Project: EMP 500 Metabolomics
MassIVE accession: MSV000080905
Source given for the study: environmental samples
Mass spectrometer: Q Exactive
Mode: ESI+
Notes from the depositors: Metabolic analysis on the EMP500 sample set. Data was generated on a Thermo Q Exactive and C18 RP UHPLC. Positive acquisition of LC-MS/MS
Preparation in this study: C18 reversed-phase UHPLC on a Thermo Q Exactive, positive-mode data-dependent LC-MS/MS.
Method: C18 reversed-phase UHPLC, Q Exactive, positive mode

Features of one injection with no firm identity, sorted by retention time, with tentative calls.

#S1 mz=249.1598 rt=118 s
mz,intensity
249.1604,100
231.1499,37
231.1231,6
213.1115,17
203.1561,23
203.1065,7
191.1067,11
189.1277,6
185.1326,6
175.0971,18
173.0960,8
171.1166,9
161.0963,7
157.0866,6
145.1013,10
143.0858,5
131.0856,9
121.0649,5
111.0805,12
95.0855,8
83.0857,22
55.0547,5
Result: Tentative composition C14H21N2O2+.
Assigned peaks: m/z 55.0547 C4H7+ (C10H14N2O2 lost); m/z 83.0857 C6H11+ (C8H10N2O2 lost); m/z 95.0855 C7H11+ (C7H10N2O2 lost); m/z 111.0805 C7H11O+ (C7H10N2O lost); m/z 121.0649 C8H9O+ (C6H12N2O lost); m/z 143.0858 C11H11+ (C3H10N2O2 lost); m/z 161.0963 C11H13O+ (C3H8N2O lost); m/z 171.1166 C13H15+ (CH6N2O2 lost); m/z 173.0960 C12H13O+ (C2H8N2O lost); m/z 189.1277 C13H17O+ (CH4N2O lost); m/z 191.1067 C12H15O2+ (C2H6N2 lost); m/z 203.1065 C13H15O2+ (CH6N2 lost); m/z 231.1499 C14H19N2O+ (H2O lost); m/z 249.1604 precursor

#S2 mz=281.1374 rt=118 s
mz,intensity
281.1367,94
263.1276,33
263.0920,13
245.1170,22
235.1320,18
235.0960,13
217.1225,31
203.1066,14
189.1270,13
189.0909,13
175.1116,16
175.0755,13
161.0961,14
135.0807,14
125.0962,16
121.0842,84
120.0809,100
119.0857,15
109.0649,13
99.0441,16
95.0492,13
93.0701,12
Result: Mass differences fit H2O to 263.1276, 2 H2O to 245.1170, CH2O2 to 235.1320, CH2O2 + H2O to 217.1225. By mass alone: 135.0807 C9H11O+, 125.0962 C8H13O+, 120.0809 C8H10N+, 119.0857 C9H11+, 109.0649 C7H9O+, 99.0441 C5H7O2+, 95.0492 C6H7O+, 93.0701 C7H9+. Often a marker: 120.0809 (phenylalanine immonium); isomers are possible.

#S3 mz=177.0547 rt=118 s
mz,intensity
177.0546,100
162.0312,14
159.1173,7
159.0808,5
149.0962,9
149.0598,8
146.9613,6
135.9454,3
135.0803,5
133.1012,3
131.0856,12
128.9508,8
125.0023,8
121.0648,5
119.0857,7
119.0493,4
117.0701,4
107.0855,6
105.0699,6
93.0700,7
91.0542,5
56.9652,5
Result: Tentative composition C10H9O3+.

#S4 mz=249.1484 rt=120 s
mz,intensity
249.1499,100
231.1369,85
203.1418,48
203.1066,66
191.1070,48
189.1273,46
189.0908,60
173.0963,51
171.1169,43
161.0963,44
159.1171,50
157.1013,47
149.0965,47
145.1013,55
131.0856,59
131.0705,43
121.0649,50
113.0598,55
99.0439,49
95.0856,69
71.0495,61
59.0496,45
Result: The ion is C15H21O3+.
Assigned peaks: m/z 59.0496 C3H7O+ (C12H14O2 lost); m/z 71.0495 C4H7O+ (C11H14O2 lost); m/z 95.0856 C7H11+ (C8H10O3 lost); m/z 99.0439 C5H7O2+ (C10H14O lost); m/z 113.0598 C6H9O2+ (C9H12O lost); m/z 121.0649 C8H9O+ (C7H12O2 lost); m/z 131.0705 C6H11O3+ (C9H10 lost); m/z 157.1013 C12H13+ (C3H8O3 lost); m/z 161.0963 C11H13O+ (C4H8O2 lost); m/z 171.1169 C13H15+ (C2H6O3 lost); m/z 173.0963 C12H13O+ (C3H8O2 lost); m/z 189.0908 C12H13O2+ (C3H8O lost); m/z 189.1273 C13H17O+ (C2H4O2 lost); m/z 191.1070 C12H15O2+ (C3H6O lost); m/z 203.1066 C13H15O2+ (C2H6O lost); m/z 249.1499 precursor

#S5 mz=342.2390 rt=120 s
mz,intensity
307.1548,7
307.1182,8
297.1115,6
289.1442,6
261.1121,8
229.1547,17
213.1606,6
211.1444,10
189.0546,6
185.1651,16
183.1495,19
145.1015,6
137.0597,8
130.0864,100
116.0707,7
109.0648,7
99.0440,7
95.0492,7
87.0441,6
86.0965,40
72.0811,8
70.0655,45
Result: C17H32N3O4+; most likely C17H31N3O4 as [M+H]+. No structure assigned. Class: Carboxylic acids and derivatives.
Ranked candidates for C17H31N3O4 [M+H]+: 0.06 CCC(C)C(N)C(=O)NC(C(=O)N1CCCC1C(=O)OC)C(C)C (in silico); 0.04 CCCC(NC(=O)C(N)CC(C)C)C(=O)N1CCCC1C(=O)OC (in silico); 0.03 COC(=O)C1CCCN1C(=O)C(NC(=O)C(N)CC(C)C)C(C)C (in silico); 0.87 none of these
Assigned peaks: m/z 70.0655 C4H8N+; m/z 72.0811 C4H10N+; m/z 86.0965 C5H12N+; m/z 87.0441 C4H7O2+; m/z 95.0492 C6H7O+; m/z 99.0440 C5H7O2+; m/z 109.0648 C7H9O+; m/z 116.0707 C5H10NO2+; m/z 130.0864 C6H12NO2+; m/z 137.0597 C8H9O2+; m/z 183.1495 C10H19N2O+ (C7H13NO3 lost); m/z 185.1651 C10H21N2O+ (C7H11NO3 lost); m/z 211.1444 C11H19N2O2+ (C6H13NO2 lost); m/z 213.1606 C11H21N2O2+ (C6H11NO2 lost); m/z 229.1547 C11H21N2O3+ (C6H11NO lost)

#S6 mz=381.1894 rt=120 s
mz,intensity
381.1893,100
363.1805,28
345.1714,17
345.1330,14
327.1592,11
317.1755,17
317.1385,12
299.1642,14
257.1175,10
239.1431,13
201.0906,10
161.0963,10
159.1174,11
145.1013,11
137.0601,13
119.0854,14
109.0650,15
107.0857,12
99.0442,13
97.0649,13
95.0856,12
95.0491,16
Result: Tentative composition C20H29O7+. This scan alone may not settle the call.
Assigned peaks: m/z 95.0491 C6H7O+; m/z 95.0856 C7H11+; m/z 97.0649 C6H9O+; m/z 99.0442 C5H7O2+; m/z 107.0857 C8H11+; m/z 109.0650 C7H9O+; m/z 119.0854 C9H11+; m/z 137.0601 C8H9O2+; m/z 161.0963 C11H13O+; m/z 201.0906 C13H13O2+ (C7H16O5 lost); m/z 239.1431 C17H19O+ (C3H10O6 lost); m/z 299.1642 C19H23O3+ (CH6O4 lost); m/z 317.1385 C18H21O5+ (C2H8O2 lost); m/z 317.1755 C19H25O4+ (CH2O2 + H2O lost); m/z 327.1592 C20H23O4+ (3 H2O lost); m/z 345.1714 C20H25O5+ (2 H2O lost); m/z 363.1805 C20H27O6+ (H2O lost); m/z 381.1893 precursor

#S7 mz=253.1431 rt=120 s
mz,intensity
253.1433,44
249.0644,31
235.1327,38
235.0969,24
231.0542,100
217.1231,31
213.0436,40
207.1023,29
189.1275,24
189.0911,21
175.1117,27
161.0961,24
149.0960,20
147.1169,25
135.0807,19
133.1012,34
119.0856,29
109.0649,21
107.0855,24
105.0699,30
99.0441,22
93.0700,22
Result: The ion is C14H21O4+. This ion alone may not settle the call.
Assigned peaks: m/z 93.0700 C7H9+ (C7H12O4 lost); m/z 99.0441 C5H7O2+ (C9H14O2 lost); m/z 105.0699 C8H9+ (C6H12O4 lost); m/z 107.0855 C8H11+ (C6H10O4 lost); m/z 109.0649 C7H9O+ (C7H12O3 lost); m/z 119.0856 C9H11+ (C5H10O4 lost); m/z 135.0807 C9H11O+ (C5H10O3 lost); m/z 161.0961 C11H13O+ (C3H8O3 lost); m/z 175.1117 C12H15O+ (C2H6O3 lost); m/z 189.0911 C12H13O2+ (C2H8O2 lost); m/z 189.1275 C13H17O+ (CH2O2 + H2O lost); m/z 207.1023 C12H15O3+ (C2H6O lost); m/z 217.1231 C14H17O2+ (2 H2O lost); m/z 235.1327 C14H19O3+ (H2O lost); m/z 253.1433 precursor

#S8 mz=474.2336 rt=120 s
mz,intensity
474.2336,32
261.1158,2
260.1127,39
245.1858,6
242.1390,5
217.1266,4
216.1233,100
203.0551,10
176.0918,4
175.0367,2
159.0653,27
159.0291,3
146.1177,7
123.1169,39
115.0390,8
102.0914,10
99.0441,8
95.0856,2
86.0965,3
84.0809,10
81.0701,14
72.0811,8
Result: Tentative composition C22H36NO10+.
Assigned peaks: m/z 72.0811 C4H10N+; m/z 81.0701 C6H9+; m/z 84.0809 C5H10N+; m/z 99.0441 C5H7O2+; m/z 102.0914 C5H12NO+; m/z 115.0390 C5H7O3+; m/z 146.1177 C7H16NO2+; m/z 159.0653 C7H11O4+; m/z 176.0918 C7H14NO4+; m/z 203.0551 C8H11O6+; m/z 216.1233 C10H18NO4+; m/z 242.1390 C12H20NO4+; m/z 260.1127 C11H18NO6+; m/z 474.2336 precursor

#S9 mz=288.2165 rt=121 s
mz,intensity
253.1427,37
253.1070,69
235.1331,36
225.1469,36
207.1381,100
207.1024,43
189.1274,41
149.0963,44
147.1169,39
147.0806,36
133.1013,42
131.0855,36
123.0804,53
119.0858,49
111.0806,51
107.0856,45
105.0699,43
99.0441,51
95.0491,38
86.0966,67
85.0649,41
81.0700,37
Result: Tentative composition C15H30NO4+.
Assigned peaks: m/z 81.0700 C6H9+; m/z 85.0649 C5H9O+; m/z 86.0966 C5H12N+; m/z 95.0491 C6H7O+ (C9H23NO3 lost); m/z 99.0441 C5H7O2+ (C10H23NO2 lost); m/z 105.0699 C8H9+ (C7H21NO4 lost); m/z 107.0856 C8H11+ (C7H19NO4 lost); m/z 111.0806 C7H11O+ (C8H19NO3 lost); m/z 119.0858 C9H11+ (C6H19NO4 lost); m/z 123.0804 C8H11O+ (C7H19NO3 lost); m/z 147.0806 C10H11O+ (C5H19NO3 lost); m/z 189.1274 C13H17O+ (C2H13NO3 lost); m/z 207.1381 C13H19O2+ (C2H11NO2 lost)

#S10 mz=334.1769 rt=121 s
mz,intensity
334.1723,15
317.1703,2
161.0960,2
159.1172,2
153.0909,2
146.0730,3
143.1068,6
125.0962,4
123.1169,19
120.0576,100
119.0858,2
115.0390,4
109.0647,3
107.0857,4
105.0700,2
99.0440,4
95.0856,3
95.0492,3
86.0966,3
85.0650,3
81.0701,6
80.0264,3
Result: Tentative composition C16H29ClNO4+. This scan alone may not settle the call.
Assigned peaks: m/z 81.0701 C6H9+; m/z 99.0440 C5H7O2+; m/z 115.0390 C5H7O3+; m/z 120.0576 C5H11ClN+; m/z 143.1068 C8H15O2+ (C8H14ClNO2 lost)

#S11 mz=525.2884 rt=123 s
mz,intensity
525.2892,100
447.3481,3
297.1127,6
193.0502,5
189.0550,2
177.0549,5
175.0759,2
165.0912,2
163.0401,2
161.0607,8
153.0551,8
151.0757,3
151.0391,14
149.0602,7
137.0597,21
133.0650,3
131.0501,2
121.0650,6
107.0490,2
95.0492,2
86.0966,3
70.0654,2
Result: By mass alone: 153.0551 C8H9O3+, 121.0650 C8H9O+, 95.0492 C6H7O+, 86.0966 C5H12N+, 70.0654 C4H8N+.

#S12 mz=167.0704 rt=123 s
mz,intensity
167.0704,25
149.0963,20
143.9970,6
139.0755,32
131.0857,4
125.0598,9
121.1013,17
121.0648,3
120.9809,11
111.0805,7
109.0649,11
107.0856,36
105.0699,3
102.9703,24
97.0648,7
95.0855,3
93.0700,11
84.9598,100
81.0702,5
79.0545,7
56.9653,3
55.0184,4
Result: The ion is C9H11O3+. Some main peaks are unassigned, so the spectrum may be mixed.

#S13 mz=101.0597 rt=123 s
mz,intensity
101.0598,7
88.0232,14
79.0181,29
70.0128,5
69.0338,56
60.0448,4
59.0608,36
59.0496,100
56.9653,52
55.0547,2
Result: The ion is C5H9O2+. This scan alone may not settle the call.
Assigned peaks: m/z 59.0496 C3H7O+ (C2H2O lost); m/z 69.0338 C4H5O+ (CH4O lost); m/z 101.0598 precursor

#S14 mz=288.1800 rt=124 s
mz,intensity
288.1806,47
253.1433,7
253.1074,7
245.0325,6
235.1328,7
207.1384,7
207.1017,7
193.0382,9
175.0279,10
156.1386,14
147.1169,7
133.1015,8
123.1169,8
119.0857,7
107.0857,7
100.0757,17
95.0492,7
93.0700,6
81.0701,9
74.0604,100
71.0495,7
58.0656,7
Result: Tentative composition C14H26NO5+.
Assigned peaks: m/z 58.0656 C3H8N+; m/z 71.0495 C4H7O+; m/z 74.0604 C3H8NO+; m/z 81.0701 C6H9+; m/z 93.0700 C7H9+ (C7H17NO5 lost); m/z 95.0492 C6H7O+ (C8H19NO4 lost); m/z 100.0757 C5H10NO+ (C9H16O4 lost); m/z 107.0857 C8H11+ (C6H15NO5 lost); m/z 119.0857 C9H11+ (C5H15NO5 lost); m/z 156.1386 C9H18NO+ (C5H8O4 lost); m/z 207.1017 C12H15O3+ (C2H11NO2 lost); m/z 207.1384 C13H19O2+ (CH7NO3 lost); m/z 235.1328 C14H19O3+ (2 H2O + NH3 lost); m/z 253.1433 C14H21O4+ (H2O + NH3 lost); m/z 288.1806 precursor

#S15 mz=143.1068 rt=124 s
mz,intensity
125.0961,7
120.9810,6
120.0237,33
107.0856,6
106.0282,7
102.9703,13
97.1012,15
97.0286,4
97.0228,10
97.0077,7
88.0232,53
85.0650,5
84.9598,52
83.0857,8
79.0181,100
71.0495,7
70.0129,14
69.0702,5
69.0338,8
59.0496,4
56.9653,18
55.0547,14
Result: C8H15O2+; most likely C8H14O2 as [M+H]+. No structure assigned. Some main peaks are unassigned, so the spectrum may be mixed.
